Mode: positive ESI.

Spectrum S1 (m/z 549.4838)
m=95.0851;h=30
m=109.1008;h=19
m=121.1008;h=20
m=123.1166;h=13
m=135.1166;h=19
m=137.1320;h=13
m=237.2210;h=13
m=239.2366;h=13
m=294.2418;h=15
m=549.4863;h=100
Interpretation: Ion C35H65O4+, likely [M+H-H2O]+ of C35H66O5; structure open. Likely class: Glycerolipids. Estimated probability 0.89. It comes off at 43.9 min.
Fragment ions: 549.4863 C35H65O4+ precursor | 239.2366 C16H31O+ | 237.2210 C16H29O+ | 137.1320 C10H17+ | 135.1166 C10H15+ | 123.1166 C9H15+ | 121.1008 C9H13+ | 109.1008 C8H13+ | 95.0851 C7H11+

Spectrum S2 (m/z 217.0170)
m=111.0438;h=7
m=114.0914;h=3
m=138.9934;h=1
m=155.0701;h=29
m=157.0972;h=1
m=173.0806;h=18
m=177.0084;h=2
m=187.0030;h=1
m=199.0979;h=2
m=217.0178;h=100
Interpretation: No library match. No formula scored well. Low-mass fragments fit 111.0438 C6H7O2+. It comes off at 44.3 min.

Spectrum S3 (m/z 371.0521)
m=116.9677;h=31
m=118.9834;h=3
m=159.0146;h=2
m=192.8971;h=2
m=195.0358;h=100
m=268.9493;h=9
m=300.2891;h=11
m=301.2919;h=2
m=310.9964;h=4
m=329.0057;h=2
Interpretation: Likely metal adduct ion. Estimated probability 0.78. It comes off at 42.9 min.

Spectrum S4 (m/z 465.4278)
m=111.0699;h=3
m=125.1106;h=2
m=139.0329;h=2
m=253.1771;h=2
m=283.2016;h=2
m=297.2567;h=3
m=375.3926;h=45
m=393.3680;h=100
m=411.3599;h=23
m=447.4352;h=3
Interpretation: Ion formula probably C30H57O3+. Another ion of the same compound would help confirm this. Some main peaks are unassigned, so the spectrum may be mixed. It comes off at 45.1 min.

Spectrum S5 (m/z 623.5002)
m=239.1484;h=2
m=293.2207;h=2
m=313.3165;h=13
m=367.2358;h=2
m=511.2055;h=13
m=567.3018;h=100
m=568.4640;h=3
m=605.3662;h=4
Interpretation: Ion formula C41H67O4+; adduct and structure open. This scan alone may not settle the call. Some main peaks are unassigned, so the spectrum may be mixed. It comes off at 43.4 min.

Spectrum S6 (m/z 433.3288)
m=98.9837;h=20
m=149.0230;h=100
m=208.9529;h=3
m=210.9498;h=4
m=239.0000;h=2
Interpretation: Ion formula probably C27H45O4+. Estimated probability 0.58. It comes off at 45.4 min.
Fragment ions: 149.0230 C8H5O3+
Ranked candidates for C27H44O4 [M+H]+: 2-O-decyl 1-O-nonyl benzene-1,2-dicarboxylate, CCCCCCCCCCOC(=O)c1ccccc1C(=O)OCCCCCCCCC: 0.16 | something else: 0.84

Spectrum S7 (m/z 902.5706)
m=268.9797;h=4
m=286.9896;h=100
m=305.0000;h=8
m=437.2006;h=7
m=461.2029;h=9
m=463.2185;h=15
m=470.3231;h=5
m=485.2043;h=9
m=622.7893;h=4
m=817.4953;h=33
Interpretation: Ion formula probably C47H85NO13P+. Another ion of the same compound would help confirm this. Estimated probability 0.65. It comes off at 45.4 min.
Fragment ions: 470.3231 C22H49NO7P+

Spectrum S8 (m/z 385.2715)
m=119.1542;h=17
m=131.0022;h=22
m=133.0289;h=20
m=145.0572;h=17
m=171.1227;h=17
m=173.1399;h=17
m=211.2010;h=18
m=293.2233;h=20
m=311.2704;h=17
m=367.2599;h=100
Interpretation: Ion formula probably C25H37O3+. Some main peaks are unassigned, so the spectrum may be mixed. It comes off at 42.8 min.

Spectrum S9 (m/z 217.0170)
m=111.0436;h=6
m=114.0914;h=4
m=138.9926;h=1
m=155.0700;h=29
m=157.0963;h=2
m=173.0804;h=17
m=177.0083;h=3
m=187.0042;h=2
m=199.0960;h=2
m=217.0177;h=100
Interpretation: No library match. No formula scored well. Low-mass fragments fit 111.0436 C6H7O2+. It comes off at 42.3 min.

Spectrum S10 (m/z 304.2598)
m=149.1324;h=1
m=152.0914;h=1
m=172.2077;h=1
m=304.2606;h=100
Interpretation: Ion formula C18H35NNaO+; adduct and structure open. Another ion of the same compound would help confirm this. It comes off at 42.6 min.

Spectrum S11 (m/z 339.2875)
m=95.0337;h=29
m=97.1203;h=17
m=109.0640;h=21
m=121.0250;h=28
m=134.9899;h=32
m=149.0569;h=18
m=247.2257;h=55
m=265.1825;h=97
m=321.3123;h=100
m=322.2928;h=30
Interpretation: Ion formula probably C21H39O3+. Some main peaks are unassigned, so the spectrum may be mixed. It comes off at 42.7 min.

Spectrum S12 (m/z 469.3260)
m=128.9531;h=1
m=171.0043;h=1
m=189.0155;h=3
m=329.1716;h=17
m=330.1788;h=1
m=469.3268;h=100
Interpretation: Ion C28H46NaO4+, likely [M+Na]+ of C28H46O4; structure open. Estimated probability 0.78. It comes off at 43.6 min.
Fragment ions: 469.3268 C28H46NaO4+ precursor | 329.1716 C18H26NaO4+ | 189.0155 C8H6NaO4+
Ranked candidates for C28H46O4 [M+Na]+: Didecyl phthalate, CCCCCCCCCCOC(=O)c1ccccc1C(=O)OCCCCCCCCCC: 0.30 | bis(3-ethyl-2-methylheptan-2-yl) benzene-1,2-dicarboxylate, CCCCC(CC)C(C)(C)OC(=O)c1ccccc1C(=O)OC(C)(C)C(CC)CCCC: 0.16 | bis(2-propylheptyl) benzene-1,2-dicarboxylate, CCCCCC(CCC)COC(=O)c1ccccc1C(=O)OCC(CCC)CCCCC: 0.09 | didecan-2-yl benzene-1,2-dicarboxylate, CCCCCCCCC(C)OC(=O)c1ccccc1C(=O)OC(C)CCCCCCCC: 0.05 | something else: 0.40

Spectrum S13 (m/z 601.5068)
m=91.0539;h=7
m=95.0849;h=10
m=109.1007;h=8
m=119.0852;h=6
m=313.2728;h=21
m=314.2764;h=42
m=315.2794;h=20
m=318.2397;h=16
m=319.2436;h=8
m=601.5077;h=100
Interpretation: Ion formula probably C39H67O4+. What was isolated is the M+2 isotope of that ion. It comes off at 45.3 min.

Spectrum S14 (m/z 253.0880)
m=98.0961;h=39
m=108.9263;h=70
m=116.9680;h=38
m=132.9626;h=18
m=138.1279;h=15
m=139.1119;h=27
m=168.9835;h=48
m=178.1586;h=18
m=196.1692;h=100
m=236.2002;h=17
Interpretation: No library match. No formula scored well. Low-mass fragments fit 139.1119 C9H15O+. It comes off at 44.0 min.

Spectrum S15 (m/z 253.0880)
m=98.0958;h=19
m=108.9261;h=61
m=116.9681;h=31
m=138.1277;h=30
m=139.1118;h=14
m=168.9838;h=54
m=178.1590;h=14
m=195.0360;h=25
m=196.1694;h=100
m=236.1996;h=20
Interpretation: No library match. No formula scored well. Low-mass fragments fit 139.1118 C9H15O+. It comes off at 43.0 min.

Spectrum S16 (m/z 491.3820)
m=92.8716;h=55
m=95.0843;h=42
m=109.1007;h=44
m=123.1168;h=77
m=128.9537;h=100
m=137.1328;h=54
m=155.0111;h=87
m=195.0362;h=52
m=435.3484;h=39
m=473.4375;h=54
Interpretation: Ion formula probably C29H51N2O4+. It comes off at 43.8 min.

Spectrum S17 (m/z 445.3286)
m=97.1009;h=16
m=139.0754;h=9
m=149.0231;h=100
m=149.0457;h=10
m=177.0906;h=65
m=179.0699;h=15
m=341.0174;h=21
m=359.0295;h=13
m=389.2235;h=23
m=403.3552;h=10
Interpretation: Ion formula probably C28H45O4+. This scan alone may not settle the call. Estimated probability 0.70. It comes off at 44.4 min.
Fragment ions: 179.0699 C10H11O3+ | 177.0906 C11H13O2+ | 149.0231 C8H5O3+ | 139.0754 C8H11O2+ | 97.1009 C7H13+

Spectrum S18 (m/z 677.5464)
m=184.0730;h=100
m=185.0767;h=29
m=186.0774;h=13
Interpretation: Likely inorganic or metal-containing ion. This scan alone may not settle the call. Estimated probability 0.78. It comes off at 44.4 min.

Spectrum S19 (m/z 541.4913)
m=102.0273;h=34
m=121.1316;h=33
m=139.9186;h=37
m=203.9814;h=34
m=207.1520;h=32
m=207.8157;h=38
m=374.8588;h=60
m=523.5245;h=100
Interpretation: Ion formula probably C32H65N2O4+. This scan alone may not settle the call. It comes off at 45.1 min.

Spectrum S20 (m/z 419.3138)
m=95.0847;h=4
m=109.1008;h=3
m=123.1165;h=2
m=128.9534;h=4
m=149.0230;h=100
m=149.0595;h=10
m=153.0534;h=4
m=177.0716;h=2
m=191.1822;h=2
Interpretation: Ion C26H43O4+, likely [M+H]+ of C26H42O4; structure open. Estimated probability 0.88. It comes off at 43.7 min.
Fragment ions: 149.0595 C9H9O2+ | 149.0230 C8H5O3+
Ranked candidates for C26H42O4 [M+H]+: Diisononyl phthalate, CC(C)CCCCCCOC(=O)c1ccccc1C(=O)OCCCCCCC(C)C: 0.30 | Dinonyl phthalate, CCCCCCCCCOC(=O)c1ccccc1C(=O)OCCCCCCCCC: 0.04 | 2-octadecoxycarbonylbenzoic acid, CCCCCCCCCCCCCCCCCCOC(=O)c1ccccc1C(=O)O: 0.03 | something else: 0.63

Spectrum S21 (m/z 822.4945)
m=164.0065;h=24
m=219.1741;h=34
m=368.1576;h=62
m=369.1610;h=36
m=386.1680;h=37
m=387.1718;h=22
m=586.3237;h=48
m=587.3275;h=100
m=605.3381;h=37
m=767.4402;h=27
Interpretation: Ion formula probably C48H69N3NaO7+. This scan alone may not settle the call. Estimated probability 0.69. It comes off at 42.7 min.
Fragment ions: 586.3237 C33H45N3NaO5+ | 387.1718 C27H24NaO+ | 386.1680 C18H25N3NaO5+ | 368.1576 C18H23N3NaO4+ | 219.1741 C15H23O+ | 164.0065 C4H3N3NaO3+

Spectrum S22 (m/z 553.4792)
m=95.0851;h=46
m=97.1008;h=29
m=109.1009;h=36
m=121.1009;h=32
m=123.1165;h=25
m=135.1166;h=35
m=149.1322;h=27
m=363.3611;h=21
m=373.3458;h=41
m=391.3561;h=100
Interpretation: Ion formula probably C34H65O5+. Estimated probability 0.60. It comes off at 45.7 min.
Fragment ions: 391.3561 C26H47O2+ | 363.3611 C25H47O+ | 149.1322 C11H17+ | 135.1166 C10H15+ | 123.1165 C9H15+ | 121.1009 C9H13+ | 109.1009 C8H13+ | 97.1008 C7H13+ | 95.0851 C7H11+

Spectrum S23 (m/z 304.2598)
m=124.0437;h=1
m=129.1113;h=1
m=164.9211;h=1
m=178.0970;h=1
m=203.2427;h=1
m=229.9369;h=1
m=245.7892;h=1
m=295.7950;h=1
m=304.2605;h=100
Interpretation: Ion formula C18H35NNaO+; adduct and structure open. Another ion of the same compound would help confirm this. It comes off at 41.5 min.

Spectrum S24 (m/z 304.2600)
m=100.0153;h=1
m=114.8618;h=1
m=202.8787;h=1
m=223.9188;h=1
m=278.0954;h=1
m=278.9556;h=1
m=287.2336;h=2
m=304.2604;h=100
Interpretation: Ion formula C18H35NNaO+; adduct and structure open. Another ion of the same compound would help confirm this. It comes off at 43.5 min.

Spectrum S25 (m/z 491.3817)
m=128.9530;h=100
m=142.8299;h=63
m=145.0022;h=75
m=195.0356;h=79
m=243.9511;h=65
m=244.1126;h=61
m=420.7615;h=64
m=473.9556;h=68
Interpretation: Ion formula C29H51N2O4+; adduct and structure open. This scan alone may not settle the call. It comes off at 42.8 min.

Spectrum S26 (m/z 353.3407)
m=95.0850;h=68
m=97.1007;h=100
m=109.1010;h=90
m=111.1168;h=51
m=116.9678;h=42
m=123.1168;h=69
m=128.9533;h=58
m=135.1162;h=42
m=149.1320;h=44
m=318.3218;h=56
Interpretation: Ion C23H45O2+, likely [M+H]+ of C23H44O2; structure open. Estimated probability 0.73. It comes off at 43.9 min.
Fragment ions: 149.1320 C11H17+ | 135.1162 C10H15+ | 123.1168 C9H15+ | 111.1168 C8H15+ | 109.1010 C8H13+ | 97.1007 C7H13+ | 95.0850 C7H11+

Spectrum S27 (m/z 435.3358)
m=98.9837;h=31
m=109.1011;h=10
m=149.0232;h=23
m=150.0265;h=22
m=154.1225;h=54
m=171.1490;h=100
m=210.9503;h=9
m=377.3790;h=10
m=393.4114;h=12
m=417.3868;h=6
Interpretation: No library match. No formula scored well. Low-mass fragments fit 171.1490 C9H19N2O+, 154.1225 C9H16NO+, 109.1011 C8H13+. It comes off at 42.3 min.

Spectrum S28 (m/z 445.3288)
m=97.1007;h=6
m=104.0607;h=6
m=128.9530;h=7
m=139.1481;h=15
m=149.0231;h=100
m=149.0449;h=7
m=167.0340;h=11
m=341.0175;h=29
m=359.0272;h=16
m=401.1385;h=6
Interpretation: Ion formula probably C28H45O4+. This scan alone may not settle the call. Estimated probability 0.83. It comes off at 43.5 min.
Fragment ions: 167.0340 C8H7O4+ | 149.0231 C8H5O3+ | 139.1481 C10H19+ | 97.1007 C7H13+

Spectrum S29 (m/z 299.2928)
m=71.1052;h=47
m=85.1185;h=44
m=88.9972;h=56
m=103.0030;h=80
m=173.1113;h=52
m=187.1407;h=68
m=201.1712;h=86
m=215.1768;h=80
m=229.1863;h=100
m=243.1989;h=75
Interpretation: Ion formula probably C19H39O2+. Some main peaks are unassigned, so the spectrum may be mixed. It comes off at 45.6 min.

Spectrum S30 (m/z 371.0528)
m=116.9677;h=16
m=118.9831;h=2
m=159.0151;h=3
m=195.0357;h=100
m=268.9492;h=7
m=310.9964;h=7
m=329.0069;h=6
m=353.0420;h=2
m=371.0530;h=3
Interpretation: Likely metal adduct ion. Estimated probability 0.78. It comes off at 41.7 min.

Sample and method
Organism or sample type: Homo sapiens
Instrument: LTQ Orbitrap Velos
Study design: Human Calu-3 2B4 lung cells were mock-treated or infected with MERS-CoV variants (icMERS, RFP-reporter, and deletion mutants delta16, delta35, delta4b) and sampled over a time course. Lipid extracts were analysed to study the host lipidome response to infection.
Time: 7 hours
Material: Calu-3 2B4 cells
Method: lipidomics, positive mode
Treatment: MERS-CoV expressing RFP infection
Title: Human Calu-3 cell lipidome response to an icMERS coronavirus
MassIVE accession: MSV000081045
